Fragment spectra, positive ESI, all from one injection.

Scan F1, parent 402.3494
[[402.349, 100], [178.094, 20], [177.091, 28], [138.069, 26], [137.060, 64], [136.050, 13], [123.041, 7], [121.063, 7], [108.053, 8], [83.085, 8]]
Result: Small ions: 83.085 C6H11+. Formula candidates: C23H49NO2P+ (43% of fragment height). Observed at 8.7 min.

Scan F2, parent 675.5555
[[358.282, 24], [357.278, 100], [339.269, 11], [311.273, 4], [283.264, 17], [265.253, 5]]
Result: C42H75O6+; most likely C42H74O6 as [M+H]+. No structure assigned. Class: Steroids and steroid derivatives. Confidence 0.89. Observed at 8.5 min.
Annotated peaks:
  357.278 = C24H37O2+
  339.269 = C24H35O+
  311.273 = C23H35+
  283.264 = C18H35O2+
  265.253 = C18H33O+
Ranked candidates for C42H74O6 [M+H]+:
  0.08 CCCCCCC(O)CCCCCCCCCCC(=O)OC1CCC2(C)C(CCC3C2CC(O)C2(C)C(C(C)CCC(=O)O)CCC32)C1 (in silico)
  0.06 CCCCCCC(O)CCCCCCCCCCC(=O)OC1CCC2(C)C(C1)CC(O)C1C2CCC2(C)C(C(C)CCC(=O)O)CCC12 (in silico)
  0.86 something else

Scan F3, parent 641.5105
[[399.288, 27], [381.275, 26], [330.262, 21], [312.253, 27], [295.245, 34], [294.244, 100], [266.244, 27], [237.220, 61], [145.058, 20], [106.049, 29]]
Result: Likely NAGlySer 15:0/16:0, CCCCCCCCCCCCCCC(=O)OC(CCCCCCCC)CCCCCCC(=O)NCC(=O)NC(CO)C(=O)O or a close isomer (C36H68N2O7, [M+H]+). Class: Carboxylic acids and derivatives. Confidence 0.75. Observed at 8.8 min.
Annotated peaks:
  381.275 = C21H37N2O4+
  330.262 = C18H36NO4+
  312.253 = C18H34NO3+
  294.244 = C18H32NO2+
  237.220 = C16H29O+
  106.049 = C3H8NO3+
Ranked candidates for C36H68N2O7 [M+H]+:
  0.20 NAGlySer 15:0/16:0, CCCCCCCCCCCCCCC(=O)OC(CCCCCCCC)CCCCCCC(=O)NCC(=O)NC(CO)C(=O)O
  0.17 CC(C)CCCCCCCCCCCC(=O)OC(CCCCCCCCCCC(C)C)CC(=O)NCC(=O)NC(CO)C(=O)O
  0.09 Topostin D (D640), CCCCCCCCCCCCCC(CC(=O)NCC(=O)NC(CO)C(=O)O)OC(=O)CCCCCCCCCCCC(C)C
  0.09 CCCCCCCCCCCCCCCCCC(=O)OC(CCCCCC)CCCCCC(=O)NCC(=O)NC(CO)C(=O)O
  0.45 something else

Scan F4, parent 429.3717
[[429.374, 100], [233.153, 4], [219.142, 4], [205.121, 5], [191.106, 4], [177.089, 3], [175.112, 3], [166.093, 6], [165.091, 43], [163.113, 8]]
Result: C29H49O2+; most likely C29H48O2 as [M+H]+. No structure assigned. Class: Prenol lipids. Confidence 0.72. Observed at 8.7 min.
Annotated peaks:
  429.374 = precursor
  233.153 = C15H21O2+
  205.121 = C13H17O2+
  191.106 = C12H15O2+
  175.112 = C12H15O+
  165.091 = C10H13O2+
Ranked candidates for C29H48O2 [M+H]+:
  0.30 Cc1c(C)c2c(c(C)c1O)C=CC(C)(CCCC(C)CCCC(C)CCCC(C)C)O2
  0.07 C=C(C)C(CCC(C)CCCC(C)C)CCC1(C)CCc2c(C)c(O)c(C)c(C)c2O1
  0.63 something else

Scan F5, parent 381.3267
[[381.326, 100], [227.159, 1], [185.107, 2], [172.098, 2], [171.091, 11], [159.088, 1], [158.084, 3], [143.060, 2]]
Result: Best ion formula, uncertain: C26H41N2+. This scan alone may not settle the call. Confidence 0.72. Observed at 8.6 min.
Annotated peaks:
  381.326 = precursor
  185.107 = C12H13N2+
  172.098 = C11H12N2+•
  171.091 = C11H11N2+
  158.084 = C10H10N2+•
  143.060 = C9H7N2+

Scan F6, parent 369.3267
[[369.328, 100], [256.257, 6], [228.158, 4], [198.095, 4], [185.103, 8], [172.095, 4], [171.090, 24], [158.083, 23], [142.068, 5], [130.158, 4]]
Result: Best ion formula, uncertain: C25H41N2+. Observed at 8.8 min.

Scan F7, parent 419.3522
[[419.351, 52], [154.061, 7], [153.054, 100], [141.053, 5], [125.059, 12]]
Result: Best ion formula, uncertain: C27H47O3+. This scan alone may not settle the call. Confidence 0.74. Observed at 8.5 min.
Annotated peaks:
  419.351 = precursor
  153.054 = C8H9O3+
  125.059 = C7H9O2+

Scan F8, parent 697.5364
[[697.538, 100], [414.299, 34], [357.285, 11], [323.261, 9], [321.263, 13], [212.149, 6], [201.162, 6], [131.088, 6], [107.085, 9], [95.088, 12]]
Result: Small ions: 107.085 C8H11+. Observed at 8.5 min.

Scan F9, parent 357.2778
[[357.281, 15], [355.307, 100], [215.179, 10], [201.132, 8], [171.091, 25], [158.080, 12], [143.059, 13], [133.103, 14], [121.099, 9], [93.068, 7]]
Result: Best ion formula, uncertain: C24H37O2+. This scan alone may not settle the call. Some main peaks are unassigned, so the spectrum may be mixed. Observed at 8.5 min.

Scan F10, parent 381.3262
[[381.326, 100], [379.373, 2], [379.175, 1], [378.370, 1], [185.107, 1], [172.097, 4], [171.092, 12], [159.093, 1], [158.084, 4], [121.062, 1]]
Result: Best ion formula, uncertain: C26H41N2+. This scan alone may not settle the call. Confidence 0.72. Observed at 8.6 min.
Annotated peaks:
  381.326 = precursor
  185.107 = C12H13N2+
  171.092 = C11H11N2+
  158.084 = C10H10N2+•

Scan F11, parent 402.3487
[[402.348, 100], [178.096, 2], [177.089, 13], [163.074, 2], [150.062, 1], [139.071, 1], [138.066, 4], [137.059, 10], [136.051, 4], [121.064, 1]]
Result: Formula candidates: C25H44N3O+ (76% of fragment height). Observed at 8.7 min.

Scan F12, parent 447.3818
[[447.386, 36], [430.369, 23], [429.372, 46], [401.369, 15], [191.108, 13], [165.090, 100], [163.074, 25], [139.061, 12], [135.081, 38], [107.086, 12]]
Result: C29H51O3+; most likely C29H50O3 as [M+H]+. No structure assigned. Class: Prenol lipids. Confidence 0.79. Observed at 9.1 min.
Annotated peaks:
  447.386 = precursor
  429.372 = C29H49O2+ (loss of H2O)
  165.090 = C10H13O2+
  135.081 = C9H11O+
  107.086 = C8H11+
Ranked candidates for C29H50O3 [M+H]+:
  0.14 Cc1c(C)c2c(c(C)c1O)CCC(C)(CCCC(C)CC(O)CC(C)CCCC(C)C)O2
  0.12 Cc1c(O)c(C)c2c(c1CO)OC(C)(CCCC(C)CCCC(C)CCCC(C)C)CC2
  0.10 Cc1c(C)c2c(c(C)c1O)CCC(C)(CCCC(C)CCCC(C)CCC(O)C(C)C)O2
  0.07 Cc1c(C)c2c(c(C)c1O)CCC(C)(CCCCCCCCCCCCCCCCO)O2
  0.07 Tocopherylquinone, CC1=C(C)C(=O)C(CCC(C)(O)CCCC(C)CCCC(C)CCCC(C)C)=C(C)C1=O
  0.50 something else

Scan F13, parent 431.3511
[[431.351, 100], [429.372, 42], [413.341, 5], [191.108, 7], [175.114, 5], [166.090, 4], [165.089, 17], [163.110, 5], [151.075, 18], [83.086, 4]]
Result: Best ion formula, uncertain: C28H47O3+. Observed at 8.7 min.

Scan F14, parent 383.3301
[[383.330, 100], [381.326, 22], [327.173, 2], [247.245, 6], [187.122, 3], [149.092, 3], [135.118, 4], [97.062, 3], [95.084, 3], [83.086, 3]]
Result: Best ion formula, uncertain: C27H43O+. This scan alone may not settle the call. Observed at 8.8 min.

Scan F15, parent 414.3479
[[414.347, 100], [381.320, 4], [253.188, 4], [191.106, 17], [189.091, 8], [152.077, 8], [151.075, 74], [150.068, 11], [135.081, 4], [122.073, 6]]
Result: Small ions: 135.081 C9H11O+. Formula candidates: C26H44N3O+ (42% of fragment height). Observed at 8.6 min.

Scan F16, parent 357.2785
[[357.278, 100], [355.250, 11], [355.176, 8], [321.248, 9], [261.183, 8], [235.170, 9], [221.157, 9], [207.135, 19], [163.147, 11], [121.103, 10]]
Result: Best ion formula, uncertain: C24H37O2+. Observed at 9.1 min.

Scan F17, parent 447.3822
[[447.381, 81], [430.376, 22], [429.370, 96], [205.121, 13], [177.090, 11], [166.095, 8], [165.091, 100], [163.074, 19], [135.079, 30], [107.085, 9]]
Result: C29H51O3+; most likely C29H50O3 as [M+H]+. No structure assigned. Confidence 0.84. Observed at 9.1 min.
Annotated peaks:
  429.370 = C29H49O2+ (loss of H2O)
  205.121 = C13H17O2+
  177.090 = C11H13O2+
  165.091 = C10H13O2+
  107.085 = C8H11+
Ranked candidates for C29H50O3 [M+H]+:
  0.50 Tocopherylquinone, CC1=C(C)C(=O)C(CCC(C)(O)CCCC(C)CCCC(C)CCCC(C)C)=C(C)C1=O
  0.06 CC1=C(C)C(=O)C2(CCC(C)CCCC(C)CCCC(C)CCCC(C)C)OC2(C)C1=O
  0.06 CC1=C(C)C2=C(CCC(C)(CCCC(C)CCCC(C)CCCC(C)C)O2)C(C)(O)C1=O
  0.05 Cc1c(O)c(C)c2c(c1CO)OC(C)(CCCC(C)CCCC(C)CCCC(C)C)CC2
  0.04 CC1=C(C)C(C)(O)C(=O)C2=C1OC(C)(CCCC(C)CCCC(C)CCCC(C)C)CC2
  0.29 something else

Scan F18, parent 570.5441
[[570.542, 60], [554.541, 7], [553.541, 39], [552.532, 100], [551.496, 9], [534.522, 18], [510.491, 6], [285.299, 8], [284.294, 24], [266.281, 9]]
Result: A weak lead: Cer 35:0;O3, C35H71NO4, [M+H]+. Confidence 0.51. Observed at 9.2 min.
Annotated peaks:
  570.542 = precursor
  552.532 = C35H70NO3+ (loss of H2O)
  534.522 = C35H68NO2+ (loss of 2 H2O)
  284.294 = C18H38NO+

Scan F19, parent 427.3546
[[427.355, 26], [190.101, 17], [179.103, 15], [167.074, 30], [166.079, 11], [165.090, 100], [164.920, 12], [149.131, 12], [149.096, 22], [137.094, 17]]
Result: C29H47O2+; most likely C29H46O2 as [M+H]+. No structure assigned. This scan alone may not settle the call. Confidence 0.70. Observed at 8.9 min.
Annotated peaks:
  427.355 = precursor
  165.090 = C10H13O2+
  149.131 = C11H17+
  149.096 = C10H13O+
Ranked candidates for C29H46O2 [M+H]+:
  0.15 CC(C)=CCCC(C)=CCCC(C)CCCC1(C)CCc2c(C)c(O)c(C)c(C)c2O1
  0.03 CC(C)=CCCC(C)CCCC(C)=CCCC1(C)CCc2c(C)c(O)c(C)c(C)c2O1 (in silico)
  0.82 something else

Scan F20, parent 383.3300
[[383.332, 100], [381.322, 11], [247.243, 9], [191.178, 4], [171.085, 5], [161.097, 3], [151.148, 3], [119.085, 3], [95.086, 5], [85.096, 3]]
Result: Best ion formula, uncertain: C27H43O+. This scan alone may not settle the call. Observed at 8.8 min.

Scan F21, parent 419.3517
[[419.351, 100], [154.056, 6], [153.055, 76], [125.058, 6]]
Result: Best ion formula, uncertain: C27H47O3+. This scan alone may not settle the call. Confidence 0.74. Observed at 8.6 min.
Annotated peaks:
  419.351 = precursor
  153.055 = C8H9O3+

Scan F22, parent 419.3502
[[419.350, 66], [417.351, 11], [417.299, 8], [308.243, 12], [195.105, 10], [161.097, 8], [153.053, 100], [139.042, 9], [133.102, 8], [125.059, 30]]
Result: Best ion formula, uncertain: C27H47O3+. Confidence 0.75. Observed at 8.6 min.
Annotated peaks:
  419.350 = precursor
  153.053 = C8H9O3+
  125.059 = C7H9O2+

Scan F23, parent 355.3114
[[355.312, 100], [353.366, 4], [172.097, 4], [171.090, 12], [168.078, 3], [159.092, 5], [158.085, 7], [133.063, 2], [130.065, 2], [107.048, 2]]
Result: Composition C24H39N2+; not identified further. This scan alone may not settle the call. Observed at 8.5 min.

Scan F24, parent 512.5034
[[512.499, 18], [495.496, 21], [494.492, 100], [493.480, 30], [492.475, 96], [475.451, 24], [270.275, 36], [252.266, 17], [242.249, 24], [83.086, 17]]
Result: C32H66NO3+; most likely C32H65NO3 as [M+H]+. No structure assigned. Observed at 9.0 min.

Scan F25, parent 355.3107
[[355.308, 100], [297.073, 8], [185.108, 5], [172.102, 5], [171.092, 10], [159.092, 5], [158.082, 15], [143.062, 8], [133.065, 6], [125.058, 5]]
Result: Best ion formula, uncertain: C24H39N2+. Observed at 8.6 min.

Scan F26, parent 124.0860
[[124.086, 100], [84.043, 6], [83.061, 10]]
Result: Composition C6H10N3+; not identified further. Class: Diazines. This scan alone may not settle the call. Confidence 0.98. Observed at 8.6 min.
Annotated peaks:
  124.086 = precursor
  83.061 = C4H7N2+ (loss of C2H3N)

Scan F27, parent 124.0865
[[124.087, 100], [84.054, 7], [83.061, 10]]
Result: Composition C6H10N3+; not identified further. This scan alone may not settle the call. Confidence 0.98. Observed at 8.8 min.
Annotated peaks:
  124.087 = precursor
  83.061 = C4H7N2+ (loss of C2H3N)

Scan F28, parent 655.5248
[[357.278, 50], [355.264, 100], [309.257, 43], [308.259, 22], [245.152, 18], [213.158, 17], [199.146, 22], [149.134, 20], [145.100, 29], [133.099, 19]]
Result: C42H71O5+; most likely C42H70O5 as [M+H]+. No structure assigned. Class: Steroids and steroid derivatives. Confidence 0.89. Observed at 9.0 min.
Annotated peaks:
  357.278 = C24H37O2+
  355.264 = C24H35O2+
  309.257 = C23H33+
  245.152 = C16H21O2+
  145.100 = C11H13+
Ranked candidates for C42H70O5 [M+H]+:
  0.19 12-keto lithocholic acid-oleic acid, CCCCCCCCC=CCCCCCCCC(=O)OC1CCC2(C)C(CCC3C2CC(=O)C2(C)C(C(C)CCC(=O)O)CCC32)C1 (in silico)
  0.81 something else

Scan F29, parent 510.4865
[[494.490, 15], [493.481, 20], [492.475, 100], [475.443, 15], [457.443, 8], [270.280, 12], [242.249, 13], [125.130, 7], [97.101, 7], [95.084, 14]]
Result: A weak lead: Cer 32:1;O2, C32H63NO3, [M+H]+. Confidence 0.58. Observed at 9.0 min.
Annotated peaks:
  492.475 = C32H62NO2+ (loss of H2O)
  270.280 = C17H36NO+
  242.249 = C15H32NO+
  97.101 = C7H13+

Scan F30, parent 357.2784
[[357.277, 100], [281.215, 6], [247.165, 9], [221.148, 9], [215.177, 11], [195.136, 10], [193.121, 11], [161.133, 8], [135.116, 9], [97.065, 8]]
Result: Best ion formula, uncertain: C24H37O2+. Observed at 9.2 min.

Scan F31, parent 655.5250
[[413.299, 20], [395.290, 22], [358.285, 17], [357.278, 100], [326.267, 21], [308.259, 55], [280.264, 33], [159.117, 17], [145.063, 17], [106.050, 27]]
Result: C37H71N2O7+; most likely C37H70N2O7 as [M+H]+. No structure assigned. Confidence 0.79. Observed at 9.0 min.
Annotated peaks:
  413.299 = C22H41N2O5+
  395.290 = C22H39N2O4+
  358.285 = C24H38O2+•
  357.278 = C24H37O2+
  326.267 = C19H36NO3+
  308.259 = C19H34NO2+
  280.264 = C18H34NO+
  159.117 = C12H15+
  145.063 = C10H9O+
  106.050 = C3H8NO3+
Ranked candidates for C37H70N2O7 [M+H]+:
  0.20 NAGlySer 15:0/17:0, CCCCCCCCCCCCCCC(=O)OC(CCCCCCCC)CCCCCCCC(=O)NCC(=O)NC(CO)C(=O)O
  0.11 CC(C)CCCCCCCCCCCC(=O)OC(CCCCCCCCCCCC(C)C)CC(=O)NCC(=O)NC(CO)C(=O)O
  0.69 something else

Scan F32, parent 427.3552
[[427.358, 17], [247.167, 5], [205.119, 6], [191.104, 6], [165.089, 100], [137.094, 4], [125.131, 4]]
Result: Composition C29H47O2+; not identified further. This scan alone may not settle the call. Some main peaks are unassigned, so the spectrum may be mixed. Observed at 8.9 min.

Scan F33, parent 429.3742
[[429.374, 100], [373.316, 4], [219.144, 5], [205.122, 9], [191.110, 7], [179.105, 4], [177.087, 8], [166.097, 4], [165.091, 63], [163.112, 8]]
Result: Best ion formula, uncertain: C29H49O2+. Confidence 0.57. Observed at 8.6 min.
Annotated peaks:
  205.122 = C13H17O2+
  165.091 = C10H13O2+
  163.112 = C11H15O+

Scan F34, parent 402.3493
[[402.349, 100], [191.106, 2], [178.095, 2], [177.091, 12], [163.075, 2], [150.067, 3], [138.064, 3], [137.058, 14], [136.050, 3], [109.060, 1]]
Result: Formula candidates: C23H49NO2P+ (56% of fragment height). Observed at 8.7 min.

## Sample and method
Source: Homo sapiens
MS platform: maXis
Material: feces
Method: reverse phase C18, ESI positive, maXis II
Extract: methanol-water (1:1)
Clinical group: healthy
Title: twin study
